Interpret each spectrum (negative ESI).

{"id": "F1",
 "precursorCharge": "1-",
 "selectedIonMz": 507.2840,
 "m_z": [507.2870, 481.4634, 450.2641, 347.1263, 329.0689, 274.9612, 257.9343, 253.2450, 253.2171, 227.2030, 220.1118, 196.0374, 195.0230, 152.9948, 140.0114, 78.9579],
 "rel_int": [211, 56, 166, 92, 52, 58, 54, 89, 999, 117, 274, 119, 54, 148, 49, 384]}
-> Ion formula probably C23H44N2O8P-. Confidence 0.62. Retention 505 s. Energy setting: 40.
Possible structures for C23H45N2O8P [M-H]- (probability): CCCCCCC=CCCCCCCCC(=O)OCC(COP(=O)(O)OCCN)OC(=O)CN (in silico), p=5%; CCCCCCC=CCCCCCCCC(=O)OC(COC(=O)NC)COP(=O)(O)OCCN (in silico), p=4%; CCCCCCC=CCCCCCCCC(=O)OCC(COP(=O)(O)OCCN)OC(=O)NC (in silico), p=4%; not listed, p=87%
Peak assignments: 507.2870 C23H44N2O8P- (precursor); 450.2641 C21H41NO7P- (loss of C2H3NO); 347.1263 C15H24O7P- (loss of C8H20N2O); 253.2171 C16H29O2-; 220.1118 C16H14N-; 196.0374 C5H11NO5P-; 152.9948 C3H6O5P-; 140.0114 C2H7NO4P-; 78.9579 O3P-

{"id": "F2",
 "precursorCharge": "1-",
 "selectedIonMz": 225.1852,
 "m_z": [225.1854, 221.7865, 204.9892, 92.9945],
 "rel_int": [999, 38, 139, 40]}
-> Ion formula probably C14H25O2-. A better scan would help confirm this. Retention 505 s. Energy setting: 40.

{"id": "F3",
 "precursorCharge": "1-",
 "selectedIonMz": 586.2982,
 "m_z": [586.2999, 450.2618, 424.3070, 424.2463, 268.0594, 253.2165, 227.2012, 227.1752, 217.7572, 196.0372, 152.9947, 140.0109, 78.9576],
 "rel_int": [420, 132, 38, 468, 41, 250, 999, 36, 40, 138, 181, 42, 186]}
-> Ion formula probably C25H49NO12P-. Likely class: Glycerophospholipids. Confidence 0.62. Retention 505 s. Energy setting: 40.
Possible structures for C25H50NO12P [M-H]- (probability): CCCCCCCCCCCCCC(=O)OCC(O)COP(=O)(O)OCCNCC1(O)OCC(O)C(O)C1O (in silico), p=10%; not listed, p=90%
Peak assignments: 586.2999 C25H49NO12P- (precursor); 450.2618 C21H41NO7P- (loss of C4H8O5); 424.2463 C19H39NO7P- (loss of C6H10O5); 253.2165 C16H29O2-; 227.2012 C14H27O2-; 196.0372 C5H11NO5P-; 152.9947 C3H6O5P-; 140.0109 C2H7NO4P-; 78.9576 O3P-

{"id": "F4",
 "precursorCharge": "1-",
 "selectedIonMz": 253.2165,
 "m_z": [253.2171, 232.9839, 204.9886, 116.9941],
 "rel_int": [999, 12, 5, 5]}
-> Ion formula probably C16H29O2-. A better scan would help confirm this. Retention 505 s. Energy setting: 40.

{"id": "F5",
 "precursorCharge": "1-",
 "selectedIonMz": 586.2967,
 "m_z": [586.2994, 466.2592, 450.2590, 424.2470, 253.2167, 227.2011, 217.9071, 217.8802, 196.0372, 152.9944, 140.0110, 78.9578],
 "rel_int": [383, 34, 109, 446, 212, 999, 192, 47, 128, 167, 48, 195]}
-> Ion formula probably C25H49NO12P-. Likely class: Glycerophospholipids. Confidence 0.62. Retention 505 s. Energy setting: 40.
Possible structures for C25H50NO12P [M-H]- (probability): CCCCCCCCCCCCCC(=O)OCC(O)COP(=O)(O)OCCNCC1(O)OCC(O)C(O)C1O (in silico), p=10%; not listed, p=90%
Peak assignments: 586.2994 C25H49NO12P- (precursor); 450.2590 C21H41NO7P- (loss of C4H8O5); 424.2470 C19H39NO7P- (loss of C6H10O5); 253.2167 C16H29O2-; 227.2011 C14H27O2-; 196.0372 C5H11NO5P-; 152.9944 C3H6O5P-; 140.0110 C2H7NO4P-; 78.9578 O3P-

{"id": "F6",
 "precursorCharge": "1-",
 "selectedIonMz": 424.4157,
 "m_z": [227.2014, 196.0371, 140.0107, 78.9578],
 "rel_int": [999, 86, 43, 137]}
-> Ranked ion formulas (unconfirmed): C27H54NO2- (40% of fragment height). If right, neutral C27H55NO2, [M-H]-. The spectrum may be mixed. Retention 507 s. Energy setting: 40.

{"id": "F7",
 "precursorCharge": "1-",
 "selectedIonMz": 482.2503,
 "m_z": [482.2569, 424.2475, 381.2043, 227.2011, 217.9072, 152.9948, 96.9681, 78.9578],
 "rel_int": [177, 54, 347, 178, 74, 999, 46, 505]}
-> Likely formula C21H42NO9P ([M-H]-, ion C21H41NO9P-). Likely class: Glycerophospholipids. Confidence 0.79. Retention 507 s. Energy setting: 40.
Possible structures for C21H42NO9P [M-H]- (probability): CCCCCCCCCCCCCC(=O)OCC(O)COP(=O)(O)OCCNCC(=O)O (in silico), p=12%; CCCCCCCCCCCCCC(=O)OCC(O)COP(=O)(O)OC(C)C(N)C(=O)O, p=4%; not listed, p=84%
Peak assignments: 424.2475 C19H39NO7P- (loss of C2H2O2); 381.2043 C17H34O7P- (loss of C4H7NO2); 227.2011 C14H27O2-; 152.9948 C3H6O5P-; 96.9681 H2O4P-; 78.9578 O3P-

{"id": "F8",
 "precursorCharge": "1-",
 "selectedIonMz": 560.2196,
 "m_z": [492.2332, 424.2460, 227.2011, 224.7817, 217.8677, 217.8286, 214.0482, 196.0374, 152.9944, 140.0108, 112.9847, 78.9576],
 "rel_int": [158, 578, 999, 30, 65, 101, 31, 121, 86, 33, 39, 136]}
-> Ranked ion formulas (unconfirmed): C32H35NO6P- (72% of fragment height). Retention 507 s. Energy setting: 40.

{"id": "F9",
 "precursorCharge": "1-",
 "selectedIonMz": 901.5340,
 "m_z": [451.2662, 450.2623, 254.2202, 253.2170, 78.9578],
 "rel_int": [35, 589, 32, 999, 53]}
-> Ion formula probably C42H83N2O14P2-. Likely class: Glycerophospholipids. Confidence 0.85. Retention 508 s. Energy setting: 40.
Peak assignments: 253.2170 C16H29O2-; 78.9578 O3P-

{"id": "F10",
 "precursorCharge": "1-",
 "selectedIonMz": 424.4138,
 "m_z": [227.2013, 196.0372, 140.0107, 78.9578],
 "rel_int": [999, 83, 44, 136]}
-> Ranked ion formulas (unconfirmed): C27H54NO2- (42% of fragment height). If right, neutral C27H55NO2, [M-H]-. The spectrum may be mixed. Retention 508 s. Energy setting: 40.

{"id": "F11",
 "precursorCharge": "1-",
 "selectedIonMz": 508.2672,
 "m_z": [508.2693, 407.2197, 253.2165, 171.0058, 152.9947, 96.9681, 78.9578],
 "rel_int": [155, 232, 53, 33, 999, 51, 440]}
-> Probably LPS 17:1, C23H44NO9P, as [M-H]-. Confidence 0.89. Retention 509 s. Energy setting: 40.
Peak assignments: 508.2693 C23H43NO9P- (precursor); 407.2197 C19H36O7P- (loss of C4H7NO2); 253.2165 C16H29O2-; 152.9947 C3H6O5P-; 96.9681 H2O4P-; 78.9578 O3P-

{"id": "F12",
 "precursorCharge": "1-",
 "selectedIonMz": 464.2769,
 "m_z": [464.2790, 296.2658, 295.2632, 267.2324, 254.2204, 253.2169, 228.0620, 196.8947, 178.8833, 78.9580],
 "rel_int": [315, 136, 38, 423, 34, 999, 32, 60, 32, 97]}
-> A weak lead: LPE 17:1, C22H44NO7P, [M-H]-. Confidence 0.55. Retention 510 s. Energy setting: 40.
Peak assignments: 464.2790 C22H43NO7P- (precursor); 267.2324 C17H31O2- (loss of C5H12NO5P); 253.2169 C16H29O2-; 78.9580 O3P-

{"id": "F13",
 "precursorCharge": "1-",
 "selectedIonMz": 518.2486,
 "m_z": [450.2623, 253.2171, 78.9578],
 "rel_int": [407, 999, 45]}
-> A weak lead: LPE 16:1, C21H42NO7P, [M-H+HCOONa]-. Another ion of the same compound would help confirm this. Confidence 0.67. Retention 510 s. Energy setting: 40.
Peak assignments: 450.2623 C21H41NO7P- (loss of CHNaO2); 253.2171 C16H29O2-; 78.9578 O3P-

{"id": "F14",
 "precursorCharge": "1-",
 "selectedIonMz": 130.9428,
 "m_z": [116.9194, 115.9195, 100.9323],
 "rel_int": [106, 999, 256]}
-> Reads as inorganic or metal-containing ion. Confidence 0.80. Retention 511 s. Energy setting: 40.

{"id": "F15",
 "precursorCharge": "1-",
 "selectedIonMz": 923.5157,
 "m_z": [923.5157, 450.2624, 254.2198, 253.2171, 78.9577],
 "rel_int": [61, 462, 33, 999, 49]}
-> Ion formula probably C42H82N2NaO14P2-. Another ion of the same compound would help confirm this. Confidence 0.74. Retention 511 s. Energy setting: 40.
Peak assignments: 923.5157 C42H82N2NaO14P2- (precursor); 253.2171 C16H29O2-; 78.9577 O3P-

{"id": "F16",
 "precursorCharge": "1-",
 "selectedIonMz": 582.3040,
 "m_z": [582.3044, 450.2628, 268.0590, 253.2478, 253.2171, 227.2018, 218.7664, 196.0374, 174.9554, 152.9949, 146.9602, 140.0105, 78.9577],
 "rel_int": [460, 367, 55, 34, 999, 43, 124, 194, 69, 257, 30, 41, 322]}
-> Ion formula probably C26H49NO11P-. Likely class: Glycerophospholipids. Confidence 0.84. Retention 512 s. Energy setting: 40.
Peak assignments: 582.3044 C26H49NO11P- (precursor); 450.2628 C21H41NO7P- (loss of C5H8O4); 253.2171 C16H29O2-; 227.2018 C14H27O2-; 196.0374 C5H11NO5P-; 152.9949 C3H6O5P-; 140.0105 C2H7NO4P-; 78.9577 O3P-

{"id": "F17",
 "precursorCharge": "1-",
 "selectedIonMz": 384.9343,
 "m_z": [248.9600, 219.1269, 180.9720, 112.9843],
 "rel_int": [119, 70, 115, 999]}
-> Likely salt cluster ion: C6O6F9Na2-. Confidence 0.96. Retention 513 s. Energy setting: 40.

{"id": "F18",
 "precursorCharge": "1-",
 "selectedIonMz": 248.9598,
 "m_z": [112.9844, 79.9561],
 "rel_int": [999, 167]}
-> Ion formula C10H2O6P-; adduct and structure open. May be an in-source fragment. Much of the strong signal is not assigned to this ion. Retention 513 s. Energy setting: 40.

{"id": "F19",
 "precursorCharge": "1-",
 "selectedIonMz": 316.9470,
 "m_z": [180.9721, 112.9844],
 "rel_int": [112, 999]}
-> Ion formula probably C13H2O8P-. May be an in-source fragment. Much of the strong signal is not assigned to this ion. Retention 513 s. Energy setting: 40.

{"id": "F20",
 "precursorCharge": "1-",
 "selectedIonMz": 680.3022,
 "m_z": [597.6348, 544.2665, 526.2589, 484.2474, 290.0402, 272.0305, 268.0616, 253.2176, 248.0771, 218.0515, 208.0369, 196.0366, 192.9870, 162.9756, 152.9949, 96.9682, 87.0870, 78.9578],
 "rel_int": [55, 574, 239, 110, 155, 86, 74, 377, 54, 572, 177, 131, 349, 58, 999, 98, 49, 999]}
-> Likely formula C27H52NO12P ([M-H+HCOONa]-, ion C28H52NNaO14P-). Another ion of the same compound would help confirm this. Confidence 0.74. Retention 514 s. Energy setting: 40.
Peak assignments: 484.2474 C22H39NNaO9- (loss of C6H13O5P); 268.0616 C15H10NO4-; 253.2176 C16H29O2-; 248.0771 C9H14NO7-; 218.0515 C4H12NO9-; 192.9870 C3H7NaO6P-; 96.9682 H2O4P-; 78.9578 O3P-

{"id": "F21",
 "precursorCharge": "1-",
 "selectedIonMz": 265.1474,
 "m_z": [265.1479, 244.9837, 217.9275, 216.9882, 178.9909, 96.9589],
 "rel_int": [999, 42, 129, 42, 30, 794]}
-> Likely Dodecyl sulfate, CCCCCCCCCCCCOS(=O)(=O)O or a close isomer (C12H26O4S, [M-H]-). Likely class: Organic sulfuric acids and derivatives. Confidence 0.88. Retention 514 s. Energy setting: 40.
Possible structures for C12H26O4S [M-H]- (probability): Dodecyl sulfate, CCCCCCCCCCCCOS(=O)(=O)O, p=88%; not listed, p=12%
Peak assignments: 265.1479 C12H25O4S- (precursor); 96.9589 HO4S- (loss of C12H24)

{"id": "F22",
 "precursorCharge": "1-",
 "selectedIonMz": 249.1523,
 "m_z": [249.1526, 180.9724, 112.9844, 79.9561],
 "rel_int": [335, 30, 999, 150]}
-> Ion formula C12H25O3S-; adduct and structure open. Much of the strong signal is not assigned to this ion. The spectrum may be mixed. Retention 514 s. Energy setting: 40.

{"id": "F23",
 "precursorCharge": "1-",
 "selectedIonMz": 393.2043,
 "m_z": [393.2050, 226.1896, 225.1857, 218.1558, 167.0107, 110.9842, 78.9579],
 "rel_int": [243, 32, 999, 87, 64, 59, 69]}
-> Likely formula C18H35O7P ([M-H]-, ion C18H34O7P-). Likely class: Glycerophospholipids. Confidence 0.82. Retention 515 s. Energy setting: 40.
Possible structures for C18H35O7P [M-H]- (probability): CCCCC=CCCCCCCCC(=O)OCC(O)COP(=O)(O)OC (in silico), p=11%; CCCCC=CCCCCCCCC(=O)OC(CO)COP(=O)(O)OC (in silico), p=7%; not listed, p=82%
Peak assignments: 393.2050 C18H34O7P- (precursor); 225.1857 C14H25O2- (loss of C4H9O5P); 167.0107 C4H8O5P-; 110.9842 CH4O4P-; 78.9579 O3P-

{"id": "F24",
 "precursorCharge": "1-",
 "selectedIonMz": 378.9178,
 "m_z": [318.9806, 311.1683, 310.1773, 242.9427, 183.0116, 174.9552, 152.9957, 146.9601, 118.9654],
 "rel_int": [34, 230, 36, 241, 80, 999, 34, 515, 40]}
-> Reads as inorganic or metal-containing ion. Confidence 0.80. Retention 515 s. Energy setting: 40.

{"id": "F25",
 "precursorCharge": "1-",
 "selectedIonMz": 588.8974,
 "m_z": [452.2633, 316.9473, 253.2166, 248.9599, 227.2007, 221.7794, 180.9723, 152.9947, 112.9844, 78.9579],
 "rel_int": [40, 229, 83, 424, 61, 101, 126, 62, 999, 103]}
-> Reads as inorganic or metal-containing ion. Confidence 0.80. Retention 515 s. Energy setting: 40.

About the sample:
Organism: Edwardsiella tarda
MS platform: Agilent 6470A
Medium: M9 minimal medium
Time: 5 h
Treatment: control (no arginine)
Strain: ATCC 15947
Material: Bacterial cells
Sample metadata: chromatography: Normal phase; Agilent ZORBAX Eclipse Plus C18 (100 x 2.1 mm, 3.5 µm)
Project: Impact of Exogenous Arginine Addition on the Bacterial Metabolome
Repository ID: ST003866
